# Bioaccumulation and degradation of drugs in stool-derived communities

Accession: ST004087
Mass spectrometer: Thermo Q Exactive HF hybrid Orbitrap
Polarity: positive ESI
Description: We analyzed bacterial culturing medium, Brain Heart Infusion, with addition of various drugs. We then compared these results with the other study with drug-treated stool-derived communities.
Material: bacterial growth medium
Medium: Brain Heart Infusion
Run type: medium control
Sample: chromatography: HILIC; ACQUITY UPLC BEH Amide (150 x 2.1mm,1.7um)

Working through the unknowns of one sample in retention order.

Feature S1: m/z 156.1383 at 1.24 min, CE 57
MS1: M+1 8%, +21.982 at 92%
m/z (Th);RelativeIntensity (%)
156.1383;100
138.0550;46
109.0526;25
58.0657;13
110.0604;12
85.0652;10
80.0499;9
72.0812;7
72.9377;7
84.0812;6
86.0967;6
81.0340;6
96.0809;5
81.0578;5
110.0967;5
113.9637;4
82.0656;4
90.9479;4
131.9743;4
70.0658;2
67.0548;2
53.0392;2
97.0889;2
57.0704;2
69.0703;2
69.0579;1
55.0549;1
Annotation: Best ion formula, uncertain: C9H18NO+.

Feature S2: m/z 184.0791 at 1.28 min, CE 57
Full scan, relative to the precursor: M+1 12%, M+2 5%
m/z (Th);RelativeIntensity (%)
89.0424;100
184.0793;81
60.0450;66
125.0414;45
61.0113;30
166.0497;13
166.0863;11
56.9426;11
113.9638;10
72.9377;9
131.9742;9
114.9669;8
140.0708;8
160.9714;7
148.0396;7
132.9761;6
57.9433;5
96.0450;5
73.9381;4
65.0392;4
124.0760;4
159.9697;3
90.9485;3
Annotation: Best ion formula, uncertain: C9H14NOS+.
Assigned peaks: 60.0450: C2H6NO+; 61.0113: C2H5S+; 89.0424: C4H9S+ (loss of C5H5NO); 96.0450: C5H6NO+ (loss of C4H8S); 125.0414: C7H9S+ (loss of C2H5NO); 184.0793: precursor

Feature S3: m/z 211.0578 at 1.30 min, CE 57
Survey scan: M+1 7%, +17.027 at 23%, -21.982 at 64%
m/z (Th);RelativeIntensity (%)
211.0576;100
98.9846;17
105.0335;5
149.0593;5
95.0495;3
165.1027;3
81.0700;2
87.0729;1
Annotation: Best ion formula, uncertain: C8H12NaO5+.
Assigned peaks: 81.0700: C6H9+; 95.0495: C6H7O+; 105.0335: C7H5O+; 211.0576: precursor

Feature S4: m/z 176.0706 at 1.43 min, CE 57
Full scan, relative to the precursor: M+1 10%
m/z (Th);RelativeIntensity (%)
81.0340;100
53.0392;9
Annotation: The ion is C10H10NO2+.
Assigned peaks: 53.0392: C4H5+; 81.0340: C5H5O+ (loss of C5H5NO)

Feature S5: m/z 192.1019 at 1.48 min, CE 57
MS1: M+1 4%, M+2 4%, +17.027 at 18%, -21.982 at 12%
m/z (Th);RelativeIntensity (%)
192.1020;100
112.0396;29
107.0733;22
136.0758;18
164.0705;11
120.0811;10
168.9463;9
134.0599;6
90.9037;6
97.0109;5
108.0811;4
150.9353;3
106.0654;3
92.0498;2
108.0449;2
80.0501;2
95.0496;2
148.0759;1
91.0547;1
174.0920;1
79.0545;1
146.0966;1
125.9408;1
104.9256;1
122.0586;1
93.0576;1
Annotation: Best ion formula, uncertain: C11H14NO2+.
Assigned peaks: 79.0545: C6H7+; 80.0501: C5H6N+; 91.0547: C7H7+; 92.0498: C6H6N+; 95.0496: C6H7O+ (loss of C5H7NO); 106.0654: C7H8N+ (loss of C4H6O2); 107.0733: C7H9N+•; 108.0449: C6H6NO+ (loss of C5H8O); 108.0811: C7H10N+ (loss of C4H4O2); 112.0396: C5H6NO2+ (loss of C6H8); 120.0811: C8H10N+ (loss of C3H4O2); 134.0599: C8H8NO+ (loss of C3H6O); 136.0758: C8H10NO+ (loss of C3H4O); 146.0966: C10H12N+ (loss of CH2O2); 148.0759: C9H10NO+ (loss of C2H4O); 164.0705: C9H10NO2+ (loss of C2H4); 174.0920: C11H12NO+ (loss of H2O); 192.1020: precursor

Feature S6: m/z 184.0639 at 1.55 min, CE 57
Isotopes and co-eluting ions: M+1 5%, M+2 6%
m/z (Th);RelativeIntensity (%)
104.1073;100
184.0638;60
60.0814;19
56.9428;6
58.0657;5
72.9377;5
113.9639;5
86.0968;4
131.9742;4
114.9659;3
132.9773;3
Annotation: [M+H]+ of C5H13NO4S, probably choline sulfate, C[N+](C)(C)CCOS(=O)(=O)[O-]. Class: Organic sulfuric acids and derivatives.
Candidates for C5H13NO4S [M+H]+, with the chance of each: 0.82 choline sulfate, C[N+](C)(C)CCOS(=O)(=O)[O-]; 0.18 not listed
Assigned peaks: 58.0657: C3H8N+ dimethyliminium; 60.0814: C3H10N+ protonated trimethylamine; 86.0968: C5H12N+ (loss of H2O4S); 104.1073: C5H14NO+ choline; 184.0638: precursor

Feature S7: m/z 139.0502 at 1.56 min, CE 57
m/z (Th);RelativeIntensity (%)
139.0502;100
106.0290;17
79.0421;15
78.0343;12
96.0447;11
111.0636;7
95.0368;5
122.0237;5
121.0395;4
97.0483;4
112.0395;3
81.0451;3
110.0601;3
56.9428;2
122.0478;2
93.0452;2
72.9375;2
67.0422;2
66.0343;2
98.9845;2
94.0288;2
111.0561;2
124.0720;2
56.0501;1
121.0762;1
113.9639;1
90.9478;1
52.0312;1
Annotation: The ion is C6H7N2O2+. Class: Pyridines and derivatives. The spectrum may be mixed.
Assigned peaks: 56.0501: C3H6N+ (loss of C3HNO2); 66.0343: C4H4N+ (loss of C2H3NO2); 78.0343: C5H4N+ (loss of CH3NO2); 79.0421: C5H5N+•; 93.0452: C5H5N2+ (loss of CH2O2); 94.0288: C5H4NO+ (loss of CH3NO); 95.0368: C5H5NO+•; 96.0447: C5H6NO+ (loss of HNCO); 111.0561: C5H7N2O+ (loss of CO); 112.0395: C5H6NO2+ (loss of HCN); 121.0395: C6H5N2O+ (loss of H2O); 122.0237: C6H4NO2+ (loss of NH3); 122.0478: C6H6N2O+•; 139.0502: precursor

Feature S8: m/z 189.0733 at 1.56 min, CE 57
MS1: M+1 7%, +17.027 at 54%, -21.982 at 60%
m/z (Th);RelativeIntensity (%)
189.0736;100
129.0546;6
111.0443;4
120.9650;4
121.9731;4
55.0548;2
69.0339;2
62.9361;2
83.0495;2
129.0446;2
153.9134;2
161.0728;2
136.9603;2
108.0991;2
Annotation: The ion is C6H14NaO5+. This ion alone may not settle the call.

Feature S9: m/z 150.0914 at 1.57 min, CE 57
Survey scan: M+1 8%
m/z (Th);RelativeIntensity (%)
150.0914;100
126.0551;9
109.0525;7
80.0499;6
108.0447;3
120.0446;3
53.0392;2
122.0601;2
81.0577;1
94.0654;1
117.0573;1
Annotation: The ion is C9H12NO+.
Assigned peaks: 53.0392: C4H5+ (loss of C5H7NO); 80.0499: C5H6N+ (loss of C4H6O); 94.0654: C6H8N+ (loss of C3H4O); 108.0447: C6H6NO+ (loss of C3H6); 109.0525: C6H7NO+•; 120.0446: C7H6NO+ (loss of C2H6); 122.0601: C7H8NO+ (loss of C2H4); 150.0914: precursor

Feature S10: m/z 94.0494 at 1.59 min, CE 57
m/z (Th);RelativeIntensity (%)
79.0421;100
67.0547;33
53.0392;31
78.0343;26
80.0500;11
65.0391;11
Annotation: Formula: undetermined. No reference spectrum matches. The spectrum may be mixed.

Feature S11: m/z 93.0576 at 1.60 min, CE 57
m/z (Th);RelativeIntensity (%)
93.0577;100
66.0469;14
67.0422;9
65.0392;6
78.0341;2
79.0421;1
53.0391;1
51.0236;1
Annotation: Mass differences fit HCN to 66.0469. Small ions: 78.0341 C5H4N+, 65.0392 C5H5+, 53.0391 C4H5+. Formula: undetermined. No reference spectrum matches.

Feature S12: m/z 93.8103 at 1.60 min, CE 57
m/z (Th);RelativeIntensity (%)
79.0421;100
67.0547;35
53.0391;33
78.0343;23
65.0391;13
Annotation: Formula: undetermined. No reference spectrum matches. The spectrum may be mixed.

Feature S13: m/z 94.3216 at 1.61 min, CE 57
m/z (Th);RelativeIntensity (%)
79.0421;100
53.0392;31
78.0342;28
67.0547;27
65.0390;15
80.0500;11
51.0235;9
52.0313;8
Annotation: Formula: undetermined. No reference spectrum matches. The spectrum may be mixed.

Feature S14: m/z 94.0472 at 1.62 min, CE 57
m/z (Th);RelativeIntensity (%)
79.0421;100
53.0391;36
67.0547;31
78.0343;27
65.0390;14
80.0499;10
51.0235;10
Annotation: Formula: undetermined. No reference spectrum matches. The spectrum may be mixed.

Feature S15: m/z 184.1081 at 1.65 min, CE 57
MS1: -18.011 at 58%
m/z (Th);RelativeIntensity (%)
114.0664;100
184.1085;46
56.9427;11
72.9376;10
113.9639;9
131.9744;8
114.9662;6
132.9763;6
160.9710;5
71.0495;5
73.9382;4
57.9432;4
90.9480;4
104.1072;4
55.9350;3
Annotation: Best ion formula, uncertain: C8H14N3O2+.
Assigned peaks: 71.0495: C4H7O+; 114.0664: C4H8N3O+ (loss of C4H6O); 184.1085: precursor

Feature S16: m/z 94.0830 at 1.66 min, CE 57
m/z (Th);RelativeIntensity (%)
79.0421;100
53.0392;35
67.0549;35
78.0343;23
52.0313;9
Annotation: Formula: undetermined. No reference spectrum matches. The spectrum may be mixed.

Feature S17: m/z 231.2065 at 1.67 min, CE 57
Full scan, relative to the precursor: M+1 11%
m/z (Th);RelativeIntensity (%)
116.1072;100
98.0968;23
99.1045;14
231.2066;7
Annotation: Best ion formula, uncertain: C12H27N2O2+. Class: Carboxylic acids and derivatives.
Assigned peaks: 98.0968: C6H12N+; 116.1072: C6H14NO+; 231.2066: precursor

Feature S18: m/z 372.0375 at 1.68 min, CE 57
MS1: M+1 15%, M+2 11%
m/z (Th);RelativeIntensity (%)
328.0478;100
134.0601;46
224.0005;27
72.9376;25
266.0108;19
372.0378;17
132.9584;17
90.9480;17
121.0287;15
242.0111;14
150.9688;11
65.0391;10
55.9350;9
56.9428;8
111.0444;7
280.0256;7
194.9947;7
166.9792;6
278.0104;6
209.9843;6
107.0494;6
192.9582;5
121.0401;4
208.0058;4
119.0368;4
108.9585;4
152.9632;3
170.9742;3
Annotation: Mass differences fit CO2 to 328.0478. Small ions: 134.0601 C8H8NO+, 111.0444 C6H7O2+, 107.0494 C7H7O+, 65.0391 C5H5+. Tentative formulas, best first: C12H17NNaO7P2+ (score 0.20, explains 77%). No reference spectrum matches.

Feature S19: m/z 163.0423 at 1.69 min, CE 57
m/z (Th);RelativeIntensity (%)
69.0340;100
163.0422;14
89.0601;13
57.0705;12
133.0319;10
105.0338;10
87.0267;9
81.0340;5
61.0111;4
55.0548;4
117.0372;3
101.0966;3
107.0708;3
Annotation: Best ion formula, uncertain: C6H11O3S+. The spectrum may be mixed.
Assigned peaks: 57.0705: C4H9+; 61.0111: C2H5S+; 69.0340: C4H5O+ (loss of C2H6O2S); 81.0340: C5H5O+ (loss of CH6O2S); 87.0267: C4H7S+ (loss of C2H4O3); 89.0601: C4H9O2+ (loss of C2H2OS); 133.0319: C5H9O2S+ (loss of CH2O); 163.0422: precursor
